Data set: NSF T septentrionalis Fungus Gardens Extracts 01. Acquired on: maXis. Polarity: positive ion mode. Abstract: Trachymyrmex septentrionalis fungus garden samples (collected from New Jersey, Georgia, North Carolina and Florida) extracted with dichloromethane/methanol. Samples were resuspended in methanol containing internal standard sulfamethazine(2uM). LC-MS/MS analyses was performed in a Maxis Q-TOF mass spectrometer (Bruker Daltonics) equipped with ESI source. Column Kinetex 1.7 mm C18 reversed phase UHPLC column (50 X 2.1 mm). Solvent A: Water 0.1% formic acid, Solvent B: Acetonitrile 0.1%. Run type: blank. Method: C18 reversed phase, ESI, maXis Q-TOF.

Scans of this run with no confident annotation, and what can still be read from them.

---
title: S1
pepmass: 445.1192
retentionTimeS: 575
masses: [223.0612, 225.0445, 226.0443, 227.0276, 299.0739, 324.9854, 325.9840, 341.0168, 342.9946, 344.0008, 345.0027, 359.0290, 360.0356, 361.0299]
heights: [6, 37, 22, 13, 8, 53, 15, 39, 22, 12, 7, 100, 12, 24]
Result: Reads as siloxane background ion.

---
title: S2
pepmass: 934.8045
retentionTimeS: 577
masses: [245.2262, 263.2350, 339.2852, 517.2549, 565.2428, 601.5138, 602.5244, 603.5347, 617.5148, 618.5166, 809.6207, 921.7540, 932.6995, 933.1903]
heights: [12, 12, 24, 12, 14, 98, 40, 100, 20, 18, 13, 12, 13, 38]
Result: Best ion formula, uncertain: C57H108NO8+.

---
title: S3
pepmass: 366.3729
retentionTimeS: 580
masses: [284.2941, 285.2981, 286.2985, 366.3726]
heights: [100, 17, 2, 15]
annotation: ["C18H38NO+", null, null, "C24H48NO+ (precursor)"]
Result: [M+H]+ of C24H47NO; a weak lead is N-cyclohexyloctadecanamide, CCCCCCCCCCCCCCCCCC(=O)NC1CCCCC1 or something close to it.
Structure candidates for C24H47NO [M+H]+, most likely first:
- N-cyclohexyloctadecanamide, CCCCCCCCCCCCCCCCCC(=O)NC1CCCCC1, p=66%
- other, p=34%

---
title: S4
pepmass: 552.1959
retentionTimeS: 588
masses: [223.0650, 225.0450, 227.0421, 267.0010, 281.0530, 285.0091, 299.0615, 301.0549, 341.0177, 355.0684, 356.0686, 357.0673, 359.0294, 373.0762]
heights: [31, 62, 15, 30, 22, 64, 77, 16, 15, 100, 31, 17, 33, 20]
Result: No formula scored well. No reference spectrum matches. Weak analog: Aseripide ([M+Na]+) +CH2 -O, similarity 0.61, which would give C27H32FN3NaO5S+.

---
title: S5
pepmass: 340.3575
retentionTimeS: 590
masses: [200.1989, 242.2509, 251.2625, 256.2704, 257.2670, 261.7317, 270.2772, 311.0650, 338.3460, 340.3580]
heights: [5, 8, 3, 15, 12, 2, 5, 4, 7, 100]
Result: Best ion formula, uncertain: C22H46NO+. This scan alone may not settle the call.

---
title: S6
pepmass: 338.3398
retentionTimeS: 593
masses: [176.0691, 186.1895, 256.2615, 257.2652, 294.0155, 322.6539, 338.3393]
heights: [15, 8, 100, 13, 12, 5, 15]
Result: Best ion formula, uncertain: C22H44NO+. This scan alone may not settle the call.

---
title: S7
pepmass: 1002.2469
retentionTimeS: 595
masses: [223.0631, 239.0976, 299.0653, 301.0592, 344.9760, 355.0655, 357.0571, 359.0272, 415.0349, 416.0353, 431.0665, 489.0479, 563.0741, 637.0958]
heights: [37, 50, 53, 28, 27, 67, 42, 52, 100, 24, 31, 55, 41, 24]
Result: Reads as siloxane background ion. This scan alone may not settle the call.

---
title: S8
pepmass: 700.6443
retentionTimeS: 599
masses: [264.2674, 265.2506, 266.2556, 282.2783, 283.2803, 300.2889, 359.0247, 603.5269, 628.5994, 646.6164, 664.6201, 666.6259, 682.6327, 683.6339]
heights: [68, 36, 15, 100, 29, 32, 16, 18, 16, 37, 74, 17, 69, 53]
annotation: ["C18H34N+", null, null, "C18H36NO+", null, "C18H38NO2+", null, null, null, null, "C42H82NO4+", null, "C42H84NO5+", null]
Result: Likely formula C42H85NO6 ([M+H]+, ion C42H86NO6+).

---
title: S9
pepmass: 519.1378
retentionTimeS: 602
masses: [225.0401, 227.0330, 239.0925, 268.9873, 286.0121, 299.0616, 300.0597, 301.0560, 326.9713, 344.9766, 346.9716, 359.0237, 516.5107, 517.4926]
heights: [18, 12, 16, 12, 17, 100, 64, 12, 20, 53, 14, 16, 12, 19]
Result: Reads as siloxane background ion. This scan alone may not settle the call.

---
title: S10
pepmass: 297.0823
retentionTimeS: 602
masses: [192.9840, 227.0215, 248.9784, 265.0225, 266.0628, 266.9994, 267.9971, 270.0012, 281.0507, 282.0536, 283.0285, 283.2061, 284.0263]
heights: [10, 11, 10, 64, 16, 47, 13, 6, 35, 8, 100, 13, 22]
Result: Reads as siloxane background ion. This scan alone may not settle the call.

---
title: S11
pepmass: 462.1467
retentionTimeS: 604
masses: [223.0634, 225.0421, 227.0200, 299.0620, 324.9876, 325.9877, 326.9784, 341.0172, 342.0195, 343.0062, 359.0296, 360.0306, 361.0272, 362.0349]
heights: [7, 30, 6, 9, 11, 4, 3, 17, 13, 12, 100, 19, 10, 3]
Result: Reads as siloxane background ion.

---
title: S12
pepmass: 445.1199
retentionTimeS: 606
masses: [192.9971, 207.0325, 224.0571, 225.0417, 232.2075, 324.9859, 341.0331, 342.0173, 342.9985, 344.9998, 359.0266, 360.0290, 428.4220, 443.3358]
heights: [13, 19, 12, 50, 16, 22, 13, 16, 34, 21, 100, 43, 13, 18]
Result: Reads as siloxane background ion. This scan alone may not settle the call.

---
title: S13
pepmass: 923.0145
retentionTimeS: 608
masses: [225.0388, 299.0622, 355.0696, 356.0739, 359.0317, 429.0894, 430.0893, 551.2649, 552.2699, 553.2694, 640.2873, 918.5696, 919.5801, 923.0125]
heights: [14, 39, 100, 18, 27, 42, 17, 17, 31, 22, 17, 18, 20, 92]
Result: Reads as siloxane background ion.

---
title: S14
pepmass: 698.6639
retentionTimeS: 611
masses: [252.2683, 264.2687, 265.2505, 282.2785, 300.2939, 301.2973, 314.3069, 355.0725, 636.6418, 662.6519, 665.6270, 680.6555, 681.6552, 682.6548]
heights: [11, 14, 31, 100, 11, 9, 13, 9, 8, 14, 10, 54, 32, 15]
annotation: ["C17H34N+", "C18H34N+", null, "C18H36NO+", null, null, null, null, null, null, null, "C43H86NO4+", null, null]
Result: Likely formula C43H87NO5 ([M+H]+, ion C43H88NO5+).

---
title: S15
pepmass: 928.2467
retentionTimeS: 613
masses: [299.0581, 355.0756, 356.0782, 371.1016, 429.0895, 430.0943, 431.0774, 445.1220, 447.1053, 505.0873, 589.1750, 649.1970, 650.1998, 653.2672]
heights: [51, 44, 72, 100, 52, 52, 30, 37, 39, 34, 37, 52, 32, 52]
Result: Reads as siloxane background ion. This scan alone may not settle the call.

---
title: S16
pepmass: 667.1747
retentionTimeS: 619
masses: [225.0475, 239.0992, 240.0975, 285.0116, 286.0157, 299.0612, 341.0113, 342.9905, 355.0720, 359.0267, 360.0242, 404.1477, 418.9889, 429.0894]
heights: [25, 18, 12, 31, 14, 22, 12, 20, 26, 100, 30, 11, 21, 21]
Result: Reads as siloxane background ion. This scan alone may not settle the call.

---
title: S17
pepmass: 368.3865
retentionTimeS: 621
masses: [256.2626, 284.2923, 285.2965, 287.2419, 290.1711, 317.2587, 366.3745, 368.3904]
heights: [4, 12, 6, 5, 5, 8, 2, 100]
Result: Best ion formula, uncertain: C24H50NO+. This scan alone may not settle the call.

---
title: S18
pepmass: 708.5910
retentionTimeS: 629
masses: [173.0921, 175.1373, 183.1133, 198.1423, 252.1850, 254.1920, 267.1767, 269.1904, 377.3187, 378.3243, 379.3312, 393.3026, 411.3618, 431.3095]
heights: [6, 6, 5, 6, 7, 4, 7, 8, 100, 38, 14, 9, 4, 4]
annotation: [null, null, null, null, null, null, null, "C19H25O+", "C28H41+", null, null, null, "C29H47O+", null]
Result: Best ion formula, uncertain: C46H78NO4+. This scan alone may not settle the call.

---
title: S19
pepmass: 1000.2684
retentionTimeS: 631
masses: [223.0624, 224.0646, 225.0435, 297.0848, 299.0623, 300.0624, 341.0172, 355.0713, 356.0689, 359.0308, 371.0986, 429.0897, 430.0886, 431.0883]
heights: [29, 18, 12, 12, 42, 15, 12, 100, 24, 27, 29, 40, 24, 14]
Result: Reads as siloxane background ion. This scan alone may not settle the call.

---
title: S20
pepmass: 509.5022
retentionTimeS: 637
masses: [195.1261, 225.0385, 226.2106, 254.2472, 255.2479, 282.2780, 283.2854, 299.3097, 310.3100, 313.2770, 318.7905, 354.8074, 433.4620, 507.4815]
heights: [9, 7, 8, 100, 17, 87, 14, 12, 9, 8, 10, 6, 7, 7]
annotation: [null, null, null, "C16H32NO+", null, "C18H36NO+", null, null, "C20H40NO+", null, null, null, null, null]
Result: Best ion formula, uncertain: C32H65N2O2+. This scan alone may not settle the call.

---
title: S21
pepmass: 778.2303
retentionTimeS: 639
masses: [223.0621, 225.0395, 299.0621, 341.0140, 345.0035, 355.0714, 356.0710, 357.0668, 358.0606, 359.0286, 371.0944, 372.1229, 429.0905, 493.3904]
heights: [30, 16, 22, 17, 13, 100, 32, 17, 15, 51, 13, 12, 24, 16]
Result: Reads as siloxane background ion. This scan alone may not settle the call.

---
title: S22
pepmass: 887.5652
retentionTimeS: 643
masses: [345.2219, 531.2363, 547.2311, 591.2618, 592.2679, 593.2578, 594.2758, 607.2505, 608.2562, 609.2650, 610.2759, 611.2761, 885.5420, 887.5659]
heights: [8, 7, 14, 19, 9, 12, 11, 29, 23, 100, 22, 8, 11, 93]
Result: Best ion formula, uncertain: C55H75N4O6+.

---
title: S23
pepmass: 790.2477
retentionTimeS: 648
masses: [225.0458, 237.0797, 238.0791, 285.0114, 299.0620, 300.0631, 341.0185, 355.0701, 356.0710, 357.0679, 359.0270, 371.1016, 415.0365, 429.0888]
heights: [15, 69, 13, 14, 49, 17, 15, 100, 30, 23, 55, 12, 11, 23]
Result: Reads as siloxane background ion.

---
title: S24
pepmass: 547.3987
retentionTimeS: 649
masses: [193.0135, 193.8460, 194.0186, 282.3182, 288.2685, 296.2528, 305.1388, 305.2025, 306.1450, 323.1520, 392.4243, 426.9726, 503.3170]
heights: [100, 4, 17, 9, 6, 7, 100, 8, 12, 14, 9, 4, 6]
annotation: ["C9H5O5+", null, null, null, null, null, "C17H21O5+", null, null, null, null, null, null]
Result: Likely formula C33H54O6 ([M+H]+, ion C33H55O6+).
Structure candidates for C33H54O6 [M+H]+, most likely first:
- Tris(2-ethylhexyl)trimellitate, CCCCC(CC)COC(=O)c1ccc(C(=O)OCC(CC)CCCC)c(C(=O)OCC(CC)CCCC)c1, p=27%
- trioctyl benzene-1,2,4-tricarboxylate, CCCCCCCCOC(=O)c1ccc(C(=O)OCCCCCCCC)c(C(=O)OCCCCCCCC)c1, p=19%
- tris(6-methylheptyl) benzene-1,2,4-tricarboxylate, CC(C)CCCCCOC(=O)c1ccc(C(=O)OCCCCCC(C)C)c(C(=O)OCCCCCC(C)C)c1, p=5%
- trioctan-2-yl benzene-1,2,4-tricarboxylate, CCCCCCC(C)OC(=O)c1ccc(C(=O)OC(C)CCCCCC)c(C(=O)OC(C)CCCCCC)c1, p=4%
- other, p=45%

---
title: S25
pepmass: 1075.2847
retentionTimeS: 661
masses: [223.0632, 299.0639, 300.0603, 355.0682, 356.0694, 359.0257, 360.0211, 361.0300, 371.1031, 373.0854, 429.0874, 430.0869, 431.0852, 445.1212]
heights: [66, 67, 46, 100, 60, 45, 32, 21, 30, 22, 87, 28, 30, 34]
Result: Reads as siloxane background ion.

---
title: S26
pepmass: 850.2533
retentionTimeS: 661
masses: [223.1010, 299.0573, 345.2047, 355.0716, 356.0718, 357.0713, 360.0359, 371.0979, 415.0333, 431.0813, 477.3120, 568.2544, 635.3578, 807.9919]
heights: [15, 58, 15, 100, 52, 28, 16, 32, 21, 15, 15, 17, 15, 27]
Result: Reads as siloxane background ion. This scan alone may not settle the call.

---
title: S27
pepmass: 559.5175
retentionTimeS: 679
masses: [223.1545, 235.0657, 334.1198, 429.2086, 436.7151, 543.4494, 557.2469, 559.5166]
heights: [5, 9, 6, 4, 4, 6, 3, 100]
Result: Best ion formula, uncertain: C34H68N2NaO2+. This ion alone may not settle the call.

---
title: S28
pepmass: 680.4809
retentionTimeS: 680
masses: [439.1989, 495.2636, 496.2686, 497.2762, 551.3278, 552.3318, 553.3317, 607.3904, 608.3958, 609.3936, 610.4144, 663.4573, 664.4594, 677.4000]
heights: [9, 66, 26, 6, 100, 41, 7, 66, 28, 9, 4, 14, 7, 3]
annotation: [null, "C30H40O4P+", null, null, "C34H48O4P+", null, null, "C38H56O4P+", null, null, null, null, null, null]
Result: [M+NH4]+ of C42H63O4P, probably Tris(2,4-di-tert-butylphenyl)phosphate, CC(C)(C)c1ccc(OP(=O)(Oc2ccc(C(C)(C)C)cc2C(C)(C)C)Oc2ccc(C(C)(C)C)cc2C(C)(C)C)c(C(C)(C)C)c1.
Structure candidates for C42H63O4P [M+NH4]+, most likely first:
- Tris(2,4-di-tert-butylphenyl)phosphate, CC(C)(C)c1ccc(OP(=O)(Oc2ccc(C(C)(C)C)cc2C(C)(C)C)Oc2ccc(C(C)(C)C)cc2C(C)(C)C)c(C(C)(C)C)c1, p=79%
- other, p=21%

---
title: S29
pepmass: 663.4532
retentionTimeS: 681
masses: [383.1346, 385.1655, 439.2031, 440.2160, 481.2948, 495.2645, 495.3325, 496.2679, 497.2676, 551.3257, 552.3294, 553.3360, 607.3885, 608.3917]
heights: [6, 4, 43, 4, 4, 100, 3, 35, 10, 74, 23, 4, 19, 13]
annotation: [null, null, "C26H32O4P+", null, null, "C30H40O4P+", null, null, null, "C34H48O4P+", null, null, "C38H56O4P+", null]
Result: [M+H]+ of C42H63O4P, probably Tris(2,4-di-tert-butylphenyl)phosphate, CC(C)(C)c1ccc(OP(=O)(Oc2ccc(C(C)(C)C)cc2C(C)(C)C)Oc2ccc(C(C)(C)C)cc2C(C)(C)C)c(C(C)(C)C)c1. Likely class: Organic phosphoric acids and derivatives.
Structure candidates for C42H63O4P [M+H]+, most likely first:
- Tris(2,4-di-tert-butylphenyl)phosphate, CC(C)(C)c1ccc(OP(=O)(Oc2ccc(C(C)(C)C)cc2C(C)(C)C)Oc2ccc(C(C)(C)C)cc2C(C)(C)C)c(C(C)(C)C)c1, p=82%
- other, p=18%
